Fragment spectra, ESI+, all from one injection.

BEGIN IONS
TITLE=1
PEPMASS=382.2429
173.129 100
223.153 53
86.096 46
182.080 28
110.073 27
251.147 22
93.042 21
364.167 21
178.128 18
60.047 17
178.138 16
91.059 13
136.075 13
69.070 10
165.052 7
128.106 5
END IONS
Tentatively CCC(C)C(NC(=O)C(NC(=O)C(N)Cc1cnc[nH]1)C(C)CC)C(=O)O or a related isomer (C18H31N5O4, [M+H]+). RT 269 s.
Peak formulas, by exact mass: 182.080 C7H10N4O2+• | 173.129 C8H17N2O2+ | 136.075 C6H8N4+• | 86.096 C5H12N+ | 69.070 C5H9+
Ranked candidates for C18H31N5O4 [M+H]+: CCC(C)C(NC(=O)C(NC(=O)C(N)Cc1cnc[nH]1)C(C)CC)C(=O)O, p=0.06 | CC(C)CC(NC(=O)C(CC(C)C)NC(=O)C(N)Cc1cnc[nH]1)C(=O)O, p=0.05 | CCC(C)C(NC(=O)C(CC(C)C)NC(=O)C(N)Cc1cnc[nH]1)C(=O)O, p=0.04 | CCC(C)C(NC(=O)C(N)Cc1cnc[nH]1)C(=O)NC(CC(C)C)C(=O)O, p=0.04 | other, p=0.81

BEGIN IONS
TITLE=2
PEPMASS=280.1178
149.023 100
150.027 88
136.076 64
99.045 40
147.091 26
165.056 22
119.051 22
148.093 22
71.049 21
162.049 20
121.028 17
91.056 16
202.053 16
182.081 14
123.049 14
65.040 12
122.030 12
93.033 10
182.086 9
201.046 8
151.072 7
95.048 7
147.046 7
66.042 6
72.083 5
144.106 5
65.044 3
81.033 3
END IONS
Low-mass fragments fit 147.091 C9H11N2+, 99.045 C5H7O2+, 65.040 C5H5+. RT 272 s.

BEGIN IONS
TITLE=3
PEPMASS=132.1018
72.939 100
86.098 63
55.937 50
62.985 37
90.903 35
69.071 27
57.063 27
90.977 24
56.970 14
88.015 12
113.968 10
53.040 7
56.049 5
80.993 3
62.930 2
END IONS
The ion is C6H14NO2+. May be an in-source fragment. Some main peaks are unassigned, so the spectrum may be mixed. RT 273 s.

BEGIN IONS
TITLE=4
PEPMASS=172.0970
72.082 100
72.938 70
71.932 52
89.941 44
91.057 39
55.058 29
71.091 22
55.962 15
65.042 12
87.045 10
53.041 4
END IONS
Best ion formula, uncertain: C8H14NO3+. Some main peaks are unassigned, so the spectrum may be mixed. RT 273 s.

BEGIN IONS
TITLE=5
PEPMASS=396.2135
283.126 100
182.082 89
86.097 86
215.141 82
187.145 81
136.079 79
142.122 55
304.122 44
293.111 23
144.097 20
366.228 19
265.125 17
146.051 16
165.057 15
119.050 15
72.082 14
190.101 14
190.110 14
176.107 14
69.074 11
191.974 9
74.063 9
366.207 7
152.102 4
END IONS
The ion is C19H30N3O6+. Likely class: Polypeptides. RT 273 s.
Peak formulas, by exact mass: 215.141 C13H17N3+• | 190.110 C11H14N2O+• | 187.145 C9H19N2O2+ | 182.082 C9H12NO3+ | 176.107 C11H14NO+ | 165.057 C12H7N+• | 142.122 C8H16NO+ | 119.050 C8H7O+ | 86.097 C5H12N+ | 72.082 C4H10N+

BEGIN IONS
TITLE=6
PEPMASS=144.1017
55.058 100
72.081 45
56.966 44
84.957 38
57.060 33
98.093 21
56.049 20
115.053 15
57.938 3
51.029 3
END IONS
The ion is C7H14NO2+. Some main peaks are unassigned, so the spectrum may be mixed. RT 274 s.

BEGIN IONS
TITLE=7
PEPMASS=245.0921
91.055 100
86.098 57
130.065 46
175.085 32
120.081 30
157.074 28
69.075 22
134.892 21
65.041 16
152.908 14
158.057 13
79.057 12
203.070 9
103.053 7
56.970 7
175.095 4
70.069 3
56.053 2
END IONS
The ion is C13H13N2O3+. Another ion of the same compound would help confirm this. RT 275 s.

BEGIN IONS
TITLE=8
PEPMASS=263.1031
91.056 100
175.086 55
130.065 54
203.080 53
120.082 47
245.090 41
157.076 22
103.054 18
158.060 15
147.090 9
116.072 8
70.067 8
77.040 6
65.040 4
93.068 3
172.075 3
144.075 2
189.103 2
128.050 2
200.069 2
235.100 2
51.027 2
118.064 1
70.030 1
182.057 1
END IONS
Tentatively O=C(O)CC1NC(=O)C(Cc2ccccc2)NC1=O or a related isomer (C13H14N2O4, [M+H]+). Likely class: Carboxylic acids and derivatives. RT 275 s.
Peak formulas, by exact mass: 203.080 C11H11N2O2+ (loss of C2H4O2) | 175.086 C10H11N2O+ (loss of C3H4O3) | 158.060 C10H8NO+ (loss of C3H7NO3) | 157.076 C10H9N2+ (loss of C3H6O4) | 130.065 C9H8N+ (loss of C4H7NO4) | 120.082 C8H10N+ (loss of C5H5NO4) | 116.072 C5H10NO2+ (loss of C8H5NO2) | 103.054 C8H7+ (loss of C5H8N2O4) | 91.056 C7H7+ (loss of C6H8N2O4) | 77.040 C6H5+ (loss of C7H10N2O4)
Ranked candidates for C13H14N2O4 [M+H]+: O=C(O)CC1NC(=O)C(Cc2ccccc2)NC1=O, p=0.70 | 6-amino-3-benzyl-1,4-oxazocane-2,5,8-trione, NC1CC(=O)OC(=O)C(Cc2ccccc2)NC1=O, p=0.04 | other, p=0.26

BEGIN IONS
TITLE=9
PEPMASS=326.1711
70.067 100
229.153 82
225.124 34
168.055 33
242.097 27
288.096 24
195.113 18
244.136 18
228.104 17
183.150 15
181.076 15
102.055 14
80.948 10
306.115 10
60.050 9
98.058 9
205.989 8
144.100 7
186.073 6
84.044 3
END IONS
The ion is C15H24N3O5+. Another ion of the same compound would help confirm this. RT 275 s.

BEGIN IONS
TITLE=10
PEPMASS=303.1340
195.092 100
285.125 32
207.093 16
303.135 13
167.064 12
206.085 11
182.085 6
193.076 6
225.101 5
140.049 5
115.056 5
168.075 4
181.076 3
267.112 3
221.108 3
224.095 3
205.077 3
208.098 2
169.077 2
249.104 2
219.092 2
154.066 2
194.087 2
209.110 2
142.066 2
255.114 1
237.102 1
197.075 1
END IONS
Tentatively Aspergillspin B, OCC(O)C(O)CC(O)c1nccc2c1[nH]c1ccccc12 (C16H18N2O4, [M+H]+). Likely class: Harmala alkaloids. RT 276 s.
Peak formulas, by exact mass: 303.135 precursor | 285.125 C16H17N2O3+ (loss of H2O) | 225.101 C14H13N2O+ (loss of C2H6O3) | 207.093 C14H11N2+ (loss of C2H8O4) | 206.085 C14H10N2+• | 195.092 C13H11N2+ (loss of C3H8O4) | 193.076 C13H9N2+ (loss of C3H10O4) | 140.049 C10H6N+ (loss of C6H13NO4)
Ranked candidates for C16H18N2O4 [M+H]+: Aspergillspin B, OCC(O)C(O)CC(O)c1nccc2c1[nH]c1ccccc12, p=0.60 | other, p=0.40

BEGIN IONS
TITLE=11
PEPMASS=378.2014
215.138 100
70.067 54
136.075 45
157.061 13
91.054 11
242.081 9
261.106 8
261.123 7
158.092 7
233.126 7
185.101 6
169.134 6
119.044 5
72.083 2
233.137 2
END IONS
Tentatively Tyr-Pro-Val, CC(C)C(NC(=O)C1CCCN1C(=O)C(N)Cc1ccc(O)cc1)C(=O)O or a related isomer (C19H27N3O5, [M+H]+). Likely class: Carboxylic acids and derivatives. RT 276 s.
Peak formulas, by exact mass: 261.123 C14H17N2O3+ (loss of C5H11NO2) | 215.138 C10H19N2O3+ (loss of C9H9NO2) | 169.134 C9H17N2O+ | 158.092 C6H12N3O2+ | 157.061 C6H9N2O3+ | 136.075 C8H10NO+ | 91.054 C7H7+
Ranked candidates for C19H27N3O5 [M+H]+: Tyr-Pro-Val, CC(C)C(NC(=O)C1CCCN1C(=O)C(N)Cc1ccc(O)cc1)C(=O)O, p=0.67 | other, p=0.33

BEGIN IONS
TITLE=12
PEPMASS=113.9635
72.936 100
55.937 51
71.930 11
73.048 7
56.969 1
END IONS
Reads as inorganic or metal-containing ion. RT 277 s.

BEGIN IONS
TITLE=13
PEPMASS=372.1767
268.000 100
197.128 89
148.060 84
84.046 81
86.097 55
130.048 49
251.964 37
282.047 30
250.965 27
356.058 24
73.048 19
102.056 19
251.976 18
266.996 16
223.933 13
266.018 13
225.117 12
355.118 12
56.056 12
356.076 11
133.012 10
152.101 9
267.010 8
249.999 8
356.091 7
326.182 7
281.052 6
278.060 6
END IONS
C16H26N3O7+; most likely C16H25N3O7 as [M+H]+. No structure assigned. RT 277 s.

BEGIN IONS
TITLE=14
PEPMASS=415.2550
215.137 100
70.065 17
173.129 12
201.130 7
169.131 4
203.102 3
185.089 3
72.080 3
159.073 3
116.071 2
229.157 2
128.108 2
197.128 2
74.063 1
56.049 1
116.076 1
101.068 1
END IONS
The ion is C19H35N4O6+. A better scan would help confirm this. RT 277 s.

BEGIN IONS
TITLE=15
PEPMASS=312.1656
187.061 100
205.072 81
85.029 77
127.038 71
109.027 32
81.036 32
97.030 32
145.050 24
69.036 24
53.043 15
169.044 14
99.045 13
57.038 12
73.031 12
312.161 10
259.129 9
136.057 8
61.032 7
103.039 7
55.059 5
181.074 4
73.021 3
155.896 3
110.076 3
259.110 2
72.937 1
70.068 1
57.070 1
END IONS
Low-mass fragments fit 103.039 C4H7O3+, 85.029 C4H5O2+. RT 279 s.

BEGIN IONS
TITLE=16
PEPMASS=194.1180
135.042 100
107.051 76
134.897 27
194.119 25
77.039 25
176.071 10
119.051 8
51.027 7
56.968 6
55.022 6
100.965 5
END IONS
Best ion formula, uncertain: C11H16NO2+. Another ion of the same compound would help confirm this. Some main peaks are unassigned, so the spectrum may be mixed. RT 280 s.

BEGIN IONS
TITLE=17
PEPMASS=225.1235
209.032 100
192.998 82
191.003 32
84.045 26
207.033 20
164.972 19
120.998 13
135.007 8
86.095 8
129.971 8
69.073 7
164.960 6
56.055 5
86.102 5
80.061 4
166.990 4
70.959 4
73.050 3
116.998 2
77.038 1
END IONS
Best ion formula, uncertain: C11H17N2O3+. A better scan would help confirm this. Some main peaks are unassigned, so the spectrum may be mixed. RT 282 s.

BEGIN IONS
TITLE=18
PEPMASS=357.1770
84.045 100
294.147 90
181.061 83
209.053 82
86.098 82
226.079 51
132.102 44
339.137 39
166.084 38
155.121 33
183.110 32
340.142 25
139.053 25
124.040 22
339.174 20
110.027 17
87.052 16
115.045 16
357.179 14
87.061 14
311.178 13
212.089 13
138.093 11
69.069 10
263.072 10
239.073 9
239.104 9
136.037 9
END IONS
Low-mass fragments fit 138.093 C8H12NO+, 84.045 C4H6NO+. Commonly read as 84.045 (glutamate or glutamine fragment), though other structures fit. RT 282 s.

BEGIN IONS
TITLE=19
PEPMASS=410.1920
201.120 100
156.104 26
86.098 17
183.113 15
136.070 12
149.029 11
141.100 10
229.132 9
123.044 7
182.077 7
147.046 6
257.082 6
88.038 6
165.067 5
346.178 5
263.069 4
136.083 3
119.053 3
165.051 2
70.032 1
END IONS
Best ion formula, uncertain: C19H28N3O7+. Some main peaks are unassigned, so the spectrum may be mixed. RT 283 s.

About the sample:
Source given for the study: vinegar
Mass spectrometer: Agilent 5977B,  TripleTOF5600
Sample: material: commercial vinegar
Project: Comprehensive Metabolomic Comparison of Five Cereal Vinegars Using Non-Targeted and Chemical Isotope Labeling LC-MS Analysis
